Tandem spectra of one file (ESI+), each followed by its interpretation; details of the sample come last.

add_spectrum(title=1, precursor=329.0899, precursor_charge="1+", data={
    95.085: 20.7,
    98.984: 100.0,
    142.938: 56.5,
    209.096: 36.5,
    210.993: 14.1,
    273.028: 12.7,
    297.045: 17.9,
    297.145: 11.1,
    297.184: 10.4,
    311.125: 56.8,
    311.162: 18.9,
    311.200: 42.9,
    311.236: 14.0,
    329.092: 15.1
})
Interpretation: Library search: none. No confident formula. Losses from the precursor: C4H8 to 273.028. By mass alone: 95.085 C7H11+. It comes off at 18.7 min.

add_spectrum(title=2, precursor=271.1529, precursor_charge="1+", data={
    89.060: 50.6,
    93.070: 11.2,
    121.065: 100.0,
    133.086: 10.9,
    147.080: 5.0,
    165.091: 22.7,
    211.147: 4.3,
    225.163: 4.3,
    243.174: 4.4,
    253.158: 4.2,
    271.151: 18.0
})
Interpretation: Likely 2-[2-[2-(2-phenoxyethoxy)ethoxy]ethoxy]ethanol, OCCOCCOCCOCCOc1ccccc1 (C14H22O5, [M+H]+). Likely class: Phenol ethers. It comes off at 18.8 min.
Peak formulas, by exact mass: 89.060 = C4H9O2+ from *CCOCCO; 93.070 = C7H9+; 121.065 = C8H9O+ from *CCOc1ccccc1; 133.086 = C6H13O3+ from *CCOCCOCCO; 147.080 = C10H11O+; 165.091 = C10H13O2+ from *CCOCCOc1ccccc1; 271.151 = C14H23O5+ (precursor)
Structure candidates for C14H22O5 [M+H]+, most likely first: 2-[2-[2-(2-phenoxyethoxy)ethoxy]ethoxy]ethanol, OCCOCCOCCOCCOc1ccccc1: 76%; not listed: 24%

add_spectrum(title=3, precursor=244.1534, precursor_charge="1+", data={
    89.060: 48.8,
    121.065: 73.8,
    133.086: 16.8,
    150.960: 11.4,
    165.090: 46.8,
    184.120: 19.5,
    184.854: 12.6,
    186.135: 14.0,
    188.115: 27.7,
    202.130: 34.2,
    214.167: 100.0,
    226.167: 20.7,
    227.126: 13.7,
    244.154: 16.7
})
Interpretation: Tentative composition C12H22NO4+. This ion alone may not settle the call. It comes off at 18.8 min.

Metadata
Mass spectrometer: Q Exactive HF
Run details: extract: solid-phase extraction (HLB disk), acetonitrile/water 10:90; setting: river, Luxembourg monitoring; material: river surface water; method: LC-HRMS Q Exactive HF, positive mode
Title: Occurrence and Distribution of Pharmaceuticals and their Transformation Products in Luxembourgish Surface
